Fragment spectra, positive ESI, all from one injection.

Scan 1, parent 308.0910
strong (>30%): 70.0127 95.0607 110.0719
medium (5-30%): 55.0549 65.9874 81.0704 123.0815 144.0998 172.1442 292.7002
Low-mass fragments fit 95.0607 C5H7N2+, 81.0704 C6H9+, 55.0549 C4H7+. No formula scored well. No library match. RT 2.5 min.

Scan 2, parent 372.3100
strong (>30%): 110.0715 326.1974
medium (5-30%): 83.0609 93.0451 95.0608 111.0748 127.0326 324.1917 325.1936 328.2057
Low-mass fragments fit 95.0608 C5H7N2+, 83.0609 C4H7N2+. No formula scored well. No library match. RT 2.5 min.

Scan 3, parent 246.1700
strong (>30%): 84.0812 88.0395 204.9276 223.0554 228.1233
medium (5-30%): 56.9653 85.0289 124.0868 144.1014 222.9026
Ion formula probably C12H24NO4+. This scan alone may not settle the call. RT 2.6 min.

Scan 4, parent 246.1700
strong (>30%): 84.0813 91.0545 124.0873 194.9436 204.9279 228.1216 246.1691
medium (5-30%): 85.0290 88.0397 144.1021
Ion formula probably C12H24NO4+. This scan alone may not settle the call. RT 2.6 min.

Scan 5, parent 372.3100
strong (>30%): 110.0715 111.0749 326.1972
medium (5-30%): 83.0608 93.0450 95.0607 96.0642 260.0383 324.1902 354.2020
Low-mass fragments fit 95.0607 C5H7N2+, 83.0608 C4H7N2+. No formula scored well. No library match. RT 2.5 min.

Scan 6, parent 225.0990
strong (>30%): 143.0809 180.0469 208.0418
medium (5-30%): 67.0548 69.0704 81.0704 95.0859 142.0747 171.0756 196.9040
Low-mass fragments fit 95.0859 C7H11+, 81.0704 C6H9+, 69.0704 C5H9+, 67.0548 C5H7+. No formula scored well. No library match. RT 2.5 min.

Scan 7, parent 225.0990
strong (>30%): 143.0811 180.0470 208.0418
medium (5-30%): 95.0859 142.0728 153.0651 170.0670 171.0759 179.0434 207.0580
Low-mass fragments fit 95.0859 C7H11+. No formula scored well. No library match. RT 2.6 min.

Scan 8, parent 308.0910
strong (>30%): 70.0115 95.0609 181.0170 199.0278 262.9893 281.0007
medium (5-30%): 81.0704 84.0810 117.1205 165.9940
Low-mass fragments fit 95.0609 C5H7N2+, 84.0810 C5H10N+, 81.0704 C6H9+. Commonly read as 84.0810 (lysine or pipecolate immonium), though other structures fit. No formula scored well. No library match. RT 2.6 min.

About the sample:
Organism or sample type: Papio
Instrument: Q Exactive
Study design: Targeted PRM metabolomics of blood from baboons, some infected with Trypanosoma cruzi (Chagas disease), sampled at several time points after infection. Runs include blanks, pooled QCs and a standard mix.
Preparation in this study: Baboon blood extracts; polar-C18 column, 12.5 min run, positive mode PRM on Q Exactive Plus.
Material: blood
Method: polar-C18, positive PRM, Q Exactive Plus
Dataset: Massive UTEP BB Pos PRM 04192019
